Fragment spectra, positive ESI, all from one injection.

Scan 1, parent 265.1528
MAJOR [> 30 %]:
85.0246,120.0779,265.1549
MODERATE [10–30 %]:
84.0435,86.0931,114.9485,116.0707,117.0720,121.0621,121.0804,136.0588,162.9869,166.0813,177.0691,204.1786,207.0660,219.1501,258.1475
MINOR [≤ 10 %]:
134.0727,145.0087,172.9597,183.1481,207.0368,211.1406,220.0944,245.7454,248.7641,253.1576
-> The ion is C14H21N2O3+. A better scan would help confirm this. Retention time: 3.6 min.

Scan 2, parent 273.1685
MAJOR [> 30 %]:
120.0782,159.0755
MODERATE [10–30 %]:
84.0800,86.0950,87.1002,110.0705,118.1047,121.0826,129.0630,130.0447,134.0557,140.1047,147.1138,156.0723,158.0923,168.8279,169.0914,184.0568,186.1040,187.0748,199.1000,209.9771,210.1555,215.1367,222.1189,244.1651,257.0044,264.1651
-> By mass alone: 86.0950 C5H12N+, 84.0800 C5H10N+. Commonly read as 86.0950 (leucine or isoleucine immonium), 84.0800 (lysine or pipecolate immonium), though other structures fit. Retention time: 3.6 min.

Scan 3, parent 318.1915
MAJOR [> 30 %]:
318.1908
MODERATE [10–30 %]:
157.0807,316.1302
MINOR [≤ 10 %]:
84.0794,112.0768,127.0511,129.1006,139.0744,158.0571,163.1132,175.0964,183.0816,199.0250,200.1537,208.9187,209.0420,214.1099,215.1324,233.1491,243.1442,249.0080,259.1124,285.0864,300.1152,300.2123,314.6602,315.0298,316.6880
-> Ion formula probably C15H28NO6+. A better scan would help confirm this. Retention time: 3.7 min.

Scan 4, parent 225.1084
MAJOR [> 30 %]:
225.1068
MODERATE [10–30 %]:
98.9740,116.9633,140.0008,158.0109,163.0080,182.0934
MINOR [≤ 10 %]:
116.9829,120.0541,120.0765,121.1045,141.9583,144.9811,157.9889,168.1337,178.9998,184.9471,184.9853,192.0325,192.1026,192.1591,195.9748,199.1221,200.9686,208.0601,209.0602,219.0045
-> Ion formula probably C10H18NaO4+. This ion alone may not settle the call. Retention time: 4.0 min.

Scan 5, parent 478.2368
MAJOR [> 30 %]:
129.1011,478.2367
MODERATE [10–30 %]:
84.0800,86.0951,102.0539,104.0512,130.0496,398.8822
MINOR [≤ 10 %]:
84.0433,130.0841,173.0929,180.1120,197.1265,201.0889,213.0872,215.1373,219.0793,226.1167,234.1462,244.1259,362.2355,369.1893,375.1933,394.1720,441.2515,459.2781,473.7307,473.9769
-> By mass alone: 130.0496 C5H8NO3+, 102.0539 C4H8NO2+, 86.0951 C5H12N+, 84.0800 C5H10N+. Commonly read as 86.0951 (leucine or isoleucine immonium), 84.0800 (lysine or pipecolate immonium), though other structures fit. Retention time: 4.2 min.

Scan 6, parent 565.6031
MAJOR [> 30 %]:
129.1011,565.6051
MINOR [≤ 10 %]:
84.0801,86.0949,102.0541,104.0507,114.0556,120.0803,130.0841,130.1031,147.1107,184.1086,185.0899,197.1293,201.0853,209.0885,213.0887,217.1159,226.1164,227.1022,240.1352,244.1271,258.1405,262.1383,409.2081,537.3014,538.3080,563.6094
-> By mass alone: 147.1107 C6H15N2O2+, 120.0803 C8H10N+, 102.0541 C4H8NO2+, 86.0949 C5H12N+, 84.0801 C5H10N+. Commonly read as 120.0803 (phenylalanine immonium), 84.0801 (lysine or pipecolate immonium), though other structures fit. Formula candidates: C37H77N2O+ 0.18. Retention time: 4.3 min.

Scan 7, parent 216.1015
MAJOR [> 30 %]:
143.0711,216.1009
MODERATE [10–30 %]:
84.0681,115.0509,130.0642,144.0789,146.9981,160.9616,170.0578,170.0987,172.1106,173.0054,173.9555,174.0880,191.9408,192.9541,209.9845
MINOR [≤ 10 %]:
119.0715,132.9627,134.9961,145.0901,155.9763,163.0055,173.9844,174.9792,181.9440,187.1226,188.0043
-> Ion C13H14NO2+, likely [M+H]+ of C13H13NO2; structure open. Retention time: 4.3 min.

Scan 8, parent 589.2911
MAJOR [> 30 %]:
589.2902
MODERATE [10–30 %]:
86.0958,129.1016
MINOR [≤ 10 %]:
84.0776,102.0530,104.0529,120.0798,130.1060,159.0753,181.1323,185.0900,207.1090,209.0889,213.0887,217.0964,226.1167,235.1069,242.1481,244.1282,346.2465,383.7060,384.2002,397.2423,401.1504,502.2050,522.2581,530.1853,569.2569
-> By mass alone: 120.0798 C8H10N+, 102.0530 C4H8NO2+, 86.0958 C5H12N+. Commonly read as 120.0798 (phenylalanine immonium), 86.0958 (leucine or isoleucine immonium), though other structures fit. Retention time: 4.3 min.

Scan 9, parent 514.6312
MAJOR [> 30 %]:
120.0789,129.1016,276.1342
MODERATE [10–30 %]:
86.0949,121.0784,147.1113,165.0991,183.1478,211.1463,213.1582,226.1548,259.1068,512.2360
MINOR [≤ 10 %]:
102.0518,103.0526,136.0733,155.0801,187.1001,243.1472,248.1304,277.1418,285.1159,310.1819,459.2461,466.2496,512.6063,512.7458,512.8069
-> By mass alone: 147.1113 C6H15N2O2+, 86.0949 C5H12N+. Commonly read as 86.0949 (leucine or isoleucine immonium), though other structures fit. Retention time: 4.4 min.

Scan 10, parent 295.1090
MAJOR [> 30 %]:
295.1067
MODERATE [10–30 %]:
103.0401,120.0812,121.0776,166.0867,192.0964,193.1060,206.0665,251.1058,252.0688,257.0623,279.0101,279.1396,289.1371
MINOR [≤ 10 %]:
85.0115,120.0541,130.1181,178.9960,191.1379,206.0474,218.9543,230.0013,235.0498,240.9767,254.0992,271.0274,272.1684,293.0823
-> Ion formula probably C14H19N2O3S+. A better scan would help confirm this. Retention time: 4.4 min.

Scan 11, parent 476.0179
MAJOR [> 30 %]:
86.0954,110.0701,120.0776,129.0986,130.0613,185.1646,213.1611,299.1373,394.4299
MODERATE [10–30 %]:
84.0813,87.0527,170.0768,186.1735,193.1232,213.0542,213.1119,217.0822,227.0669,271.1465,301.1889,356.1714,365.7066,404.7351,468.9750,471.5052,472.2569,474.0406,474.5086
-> By mass alone: 86.0954 C5H12N+, 84.0813 C5H10N+. Commonly read as 86.0954 (leucine or isoleucine immonium), 84.0813 (lysine or pipecolate immonium), though other structures fit. Retention time: 4.5 min.

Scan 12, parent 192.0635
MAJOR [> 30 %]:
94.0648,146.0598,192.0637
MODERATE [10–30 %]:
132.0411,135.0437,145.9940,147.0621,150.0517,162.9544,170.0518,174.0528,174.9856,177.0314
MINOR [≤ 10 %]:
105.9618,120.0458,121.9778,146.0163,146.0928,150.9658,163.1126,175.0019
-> Ion C10H10NO3+, likely [M+H]+ of C10H9NO3; structure open. A better scan would help confirm this. Confidence 0.78. Retention time: 4.7 min.
Fragment ions: 94.0648 C6H8N+ | 135.0437 C8H7O2+ | 146.0598 C9H8NO+ | 174.0528 C10H8NO2+ | 192.0637 C10H10NO3+ (precursor)

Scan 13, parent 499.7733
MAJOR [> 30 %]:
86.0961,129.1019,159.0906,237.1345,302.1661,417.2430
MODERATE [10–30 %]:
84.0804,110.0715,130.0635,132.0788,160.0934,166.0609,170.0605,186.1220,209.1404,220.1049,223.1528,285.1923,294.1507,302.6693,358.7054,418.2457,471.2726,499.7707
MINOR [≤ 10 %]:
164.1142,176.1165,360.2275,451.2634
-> By mass alone: 86.0961 C5H12N+, 84.0804 C5H10N+. Commonly read as 86.0961 (leucine or isoleucine immonium), 84.0804 (lysine or pipecolate immonium), though other structures fit. Retention time: 4.7 min.

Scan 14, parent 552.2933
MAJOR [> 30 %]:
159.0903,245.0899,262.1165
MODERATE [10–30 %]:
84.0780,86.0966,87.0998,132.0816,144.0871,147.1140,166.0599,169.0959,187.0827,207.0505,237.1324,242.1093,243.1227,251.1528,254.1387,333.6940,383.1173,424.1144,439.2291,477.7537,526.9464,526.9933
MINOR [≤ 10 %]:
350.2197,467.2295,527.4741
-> By mass alone: 159.0903 C10H11N2+, 86.0966 C5H12N+. Commonly read as 159.0903 (tryptophan immonium), though other structures fit. Retention time: 4.8 min.

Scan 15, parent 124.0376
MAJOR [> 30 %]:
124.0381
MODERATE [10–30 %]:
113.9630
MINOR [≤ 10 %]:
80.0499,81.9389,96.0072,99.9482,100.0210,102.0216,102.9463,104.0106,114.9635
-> By mass alone: 96.0072 C4H2NO2+. Retention time: 4.8 min.

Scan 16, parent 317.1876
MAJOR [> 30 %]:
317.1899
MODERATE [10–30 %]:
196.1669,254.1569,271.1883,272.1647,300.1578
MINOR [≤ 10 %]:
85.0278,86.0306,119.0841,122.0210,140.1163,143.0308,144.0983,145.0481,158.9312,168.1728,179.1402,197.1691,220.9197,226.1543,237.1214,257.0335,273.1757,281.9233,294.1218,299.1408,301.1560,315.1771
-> Neutral losses: CH3NO to 272.1647. By mass alone: 168.1728 C11H22N+, 85.0278 C4H5O2+. Retention time: 4.9 min.

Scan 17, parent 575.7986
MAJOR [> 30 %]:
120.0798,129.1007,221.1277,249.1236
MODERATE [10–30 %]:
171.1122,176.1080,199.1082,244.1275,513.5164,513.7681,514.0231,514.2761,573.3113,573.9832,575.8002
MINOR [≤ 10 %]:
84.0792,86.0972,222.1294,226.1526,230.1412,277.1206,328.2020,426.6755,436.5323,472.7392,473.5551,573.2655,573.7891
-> By mass alone: 120.0798 C8H10N+, 84.0792 C5H10N+. Commonly read as 120.0798 (phenylalanine immonium), though other structures fit. Retention time: 5.0 min.

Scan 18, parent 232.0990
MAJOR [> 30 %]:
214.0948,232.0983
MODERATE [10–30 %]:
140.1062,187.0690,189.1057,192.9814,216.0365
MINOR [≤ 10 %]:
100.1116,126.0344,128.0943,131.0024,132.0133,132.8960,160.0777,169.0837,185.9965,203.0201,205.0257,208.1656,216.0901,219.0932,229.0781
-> Ion formula probably C10H18NO3S+. A better scan would help confirm this. Retention time: 5.0 min.

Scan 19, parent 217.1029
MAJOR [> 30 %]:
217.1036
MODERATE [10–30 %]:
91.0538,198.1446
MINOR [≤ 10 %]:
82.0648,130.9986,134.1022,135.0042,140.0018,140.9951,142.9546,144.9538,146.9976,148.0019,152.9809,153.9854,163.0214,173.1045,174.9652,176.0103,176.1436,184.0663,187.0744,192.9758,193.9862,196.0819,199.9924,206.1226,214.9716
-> By mass alone: 91.0538 C7H7+. Commonly read as 91.0538 (benzyl or tropylium), though other structures fit. Retention time: 5.0 min.

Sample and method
Organism or sample type: Mus musculus
Acquired on: maXis
Study: CalTech murine model autism study
